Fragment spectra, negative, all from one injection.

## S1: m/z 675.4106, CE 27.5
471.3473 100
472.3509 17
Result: Likely formula C38H60O10 ([M-H]-, ion C38H59O10-).

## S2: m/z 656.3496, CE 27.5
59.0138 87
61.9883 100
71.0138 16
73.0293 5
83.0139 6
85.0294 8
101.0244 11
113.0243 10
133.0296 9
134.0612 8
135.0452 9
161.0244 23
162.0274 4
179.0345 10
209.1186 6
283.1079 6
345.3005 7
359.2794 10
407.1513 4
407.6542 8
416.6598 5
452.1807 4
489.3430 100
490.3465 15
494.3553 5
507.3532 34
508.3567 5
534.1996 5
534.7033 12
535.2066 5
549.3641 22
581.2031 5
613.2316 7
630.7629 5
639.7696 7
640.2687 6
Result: By mass alone: 113.0243 C5H5O3-, 101.0244 C4H5O3-, 85.0294 C4H5O2-, 83.0139 C4H3O2-, 71.0138 C3H3O2-, 59.0138 C2H3O2-. Formula: undetermined. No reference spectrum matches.

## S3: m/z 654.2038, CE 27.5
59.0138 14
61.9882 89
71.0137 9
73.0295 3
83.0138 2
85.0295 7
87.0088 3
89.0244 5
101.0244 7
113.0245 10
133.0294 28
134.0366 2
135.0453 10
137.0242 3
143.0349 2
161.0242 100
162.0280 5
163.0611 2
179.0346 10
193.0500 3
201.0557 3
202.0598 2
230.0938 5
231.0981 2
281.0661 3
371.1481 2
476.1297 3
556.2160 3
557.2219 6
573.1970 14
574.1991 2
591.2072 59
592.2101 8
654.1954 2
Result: By mass alone: 113.0245 C5H5O3-, 101.0244 C4H5O3-, 85.0295 C4H5O2-, 71.0137 C3H3O2-, 59.0138 C2H3O2-. Formula: undetermined. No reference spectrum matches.

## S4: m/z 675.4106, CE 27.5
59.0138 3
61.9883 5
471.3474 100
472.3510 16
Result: Likely formula C38H60O10 ([M-H]-, ion C38H59O10-).

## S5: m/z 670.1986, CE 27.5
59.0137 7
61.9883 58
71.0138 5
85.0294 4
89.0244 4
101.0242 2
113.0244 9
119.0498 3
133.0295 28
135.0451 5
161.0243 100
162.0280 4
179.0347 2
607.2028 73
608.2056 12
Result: By mass alone: 113.0244 C5H5O3-, 59.0137 C2H3O2-. Formula: undetermined. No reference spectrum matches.

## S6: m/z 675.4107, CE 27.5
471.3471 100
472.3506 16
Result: Likely formula C38H60O10 ([M-H]-, ion C38H59O10-).

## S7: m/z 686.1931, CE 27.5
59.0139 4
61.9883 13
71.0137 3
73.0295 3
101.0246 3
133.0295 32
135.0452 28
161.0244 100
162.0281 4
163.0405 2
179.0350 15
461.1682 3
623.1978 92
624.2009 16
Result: Ion formula probably C29H36NO18-. (p = 0.51).
Assigned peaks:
- 133.0295 C8H5O2-
- 135.0452 C8H7O2-
- 161.0244 C9H5O3-
- 179.0350 C9H7O4-

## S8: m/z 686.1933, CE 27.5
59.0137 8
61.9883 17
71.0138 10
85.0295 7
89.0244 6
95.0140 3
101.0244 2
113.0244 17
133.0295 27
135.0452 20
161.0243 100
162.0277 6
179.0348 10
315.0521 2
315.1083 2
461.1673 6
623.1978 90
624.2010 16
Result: Ion formula probably C29H36NO18-. (p = 0.51).
Assigned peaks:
- 59.0137 C2H3O2-
- 71.0138 C3H3O2-
- 85.0295 C4H5O2-
- 89.0244 C3H5O3-
- 113.0244 C5H5O3-
- 133.0295 C8H5O2-
- 135.0452 C8H7O2-
- 161.0243 C9H5O3-
- 179.0348 C9H7O4-
- 461.1673 C20H29O12-

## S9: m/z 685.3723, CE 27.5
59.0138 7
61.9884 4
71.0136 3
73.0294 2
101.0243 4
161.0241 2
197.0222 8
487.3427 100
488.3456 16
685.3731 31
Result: [M+Cl]- of C36H58O10; probably CC1(C)CCC2(C(=O)OC3OC(CO)C(O)C(O)C3O)CCC3(C)C(=CCC4C5(C)CC(O)C(O)C(C)(C)C5CCC43C)C2C1O or a near isomer. (p = 0.76).
Candidates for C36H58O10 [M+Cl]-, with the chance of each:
- Rosamultin, CC1CCC2(C(=O)OC3OC(CO)C(O)C(O)C3O)CCC3(C)C(=CCC4C5(C)CC(O)C(O)C(C)(C)C5CCC43C)C2C1(C)O (0.28)
- Pedunculoside, CC1CCC2(C(=O)OC3OC(CO)C(O)C(O)C3O)CCC3(C)C(=CCC4C5(C)CCC(O)C(C)(CO)C5CCC43C)C2C1(C)O (0.14)
- CC1(C)CCC2(C(=O)OC3OC(CO)C(O)C(O)C3O)CCC3(C)C(=CCC4C5(C)CC(O)C(O)C(C)(C)C5CCC43C)C2C1O (0.04)
- CC1(C)CCC2(C(=O)OC3OC(CO)C(O)C(O)C3O)CCC3(C)C(=CCC4C5(C)CCC(O)C(C)(CO)C5CCC43C)C2C1O (0.03)
- something else (0.51)
Assigned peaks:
- 59.0138 C2H3O2-
- 197.0222 C6H10ClO5-
- 487.3427 C30H47O5- (C6H11ClO5 lost)
- 685.3731 C36H58ClO10- precursor

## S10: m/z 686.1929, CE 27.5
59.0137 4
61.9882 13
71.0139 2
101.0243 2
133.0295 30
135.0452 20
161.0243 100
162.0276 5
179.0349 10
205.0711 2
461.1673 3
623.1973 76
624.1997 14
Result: Ion formula probably C29H36NO18-. (p = 0.51).
Assigned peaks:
- 133.0295 C8H5O2-
- 135.0452 C8H7O2-
- 161.0243 C9H5O3-
- 179.0349 C9H7O4-

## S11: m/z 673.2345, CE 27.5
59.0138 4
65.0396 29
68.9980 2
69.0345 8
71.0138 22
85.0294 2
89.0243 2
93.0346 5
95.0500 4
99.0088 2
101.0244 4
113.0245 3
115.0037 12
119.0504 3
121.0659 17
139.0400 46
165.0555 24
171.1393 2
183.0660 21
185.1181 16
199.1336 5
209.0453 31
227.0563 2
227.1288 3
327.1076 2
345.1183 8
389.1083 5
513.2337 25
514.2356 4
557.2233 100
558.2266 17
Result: By mass alone: 139.0400 C7H7O3-, 121.0659 C8H9O-, 115.0037 C4H3O4-, 71.0138 C3H3O2-, 69.0345 C4H5O-, 65.0396 C5H5-. Formula: undetermined. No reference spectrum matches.

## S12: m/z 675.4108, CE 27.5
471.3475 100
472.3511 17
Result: Likely formula C38H60O10 ([M-H]-, ion C38H59O10-).

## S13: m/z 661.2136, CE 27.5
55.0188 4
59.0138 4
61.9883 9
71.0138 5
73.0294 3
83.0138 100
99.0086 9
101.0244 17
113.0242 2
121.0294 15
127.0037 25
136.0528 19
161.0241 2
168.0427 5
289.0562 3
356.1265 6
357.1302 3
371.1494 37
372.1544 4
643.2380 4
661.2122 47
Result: Ion formula probably C32H37O15-. (p = 0.59).
Assigned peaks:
- 55.0188 C3H3O-
- 59.0138 C2H3O2-
- 71.0138 C3H3O2-
- 83.0138 C4H3O2-
- 99.0086 C4H3O3-
- 101.0244 C4H5O3-
- 121.0294 C7H5O2-
- 127.0037 C5H3O4-
- 136.0528 C8H8O2-•
- 661.2122 C32H37O15- precursor

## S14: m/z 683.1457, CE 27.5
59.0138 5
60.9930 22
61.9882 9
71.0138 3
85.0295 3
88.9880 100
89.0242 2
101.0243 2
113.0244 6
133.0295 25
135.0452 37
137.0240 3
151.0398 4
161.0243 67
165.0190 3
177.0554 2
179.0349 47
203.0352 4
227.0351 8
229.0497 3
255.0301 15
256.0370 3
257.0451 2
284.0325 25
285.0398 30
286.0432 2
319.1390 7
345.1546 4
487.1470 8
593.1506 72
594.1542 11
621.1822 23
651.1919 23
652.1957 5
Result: Ion formula probably C29H31O19-. (p = 0.63).
Assigned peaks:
- 59.0138 C2H3O2-
- 60.9930 CHO3-
- 88.9880 C2HO4-
- 113.0244 C5H5O3-
- 133.0295 C8H5O2-
- 135.0452 C8H7O2-
- 151.0398 C8H7O3-
- 161.0243 C9H5O3-
- 179.0349 C9H7O4-
- 203.0352 C11H7O4-
- 227.0351 C13H7O4-
- 284.0325 C15H8O6-•
- 487.1470 C21H27O13- (C8H4O6 lost)
- 593.1506 C27H29O15- (C2H2O4 lost)

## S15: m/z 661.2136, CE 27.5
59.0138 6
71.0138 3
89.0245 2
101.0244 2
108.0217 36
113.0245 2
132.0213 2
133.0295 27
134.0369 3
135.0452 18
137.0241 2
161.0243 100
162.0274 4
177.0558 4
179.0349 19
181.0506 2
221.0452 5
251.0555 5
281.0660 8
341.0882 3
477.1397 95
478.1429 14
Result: Ion formula probably C32H37O15-. (p = 0.83).
Assigned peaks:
- 59.0138 C2H3O2-
- 108.0217 C6H4O2-•
- 133.0295 C8H5O2-
- 135.0452 C8H7O2-
- 161.0243 C9H5O3-
- 179.0349 C9H7O4-
- 221.0452 C11H9O5-

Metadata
Source given for the study: Forsythia viridissima
MS platform: Q Exactive
Data set: Reference metabolome of Forsythia viridissima, several tissues, redundant spectra removed
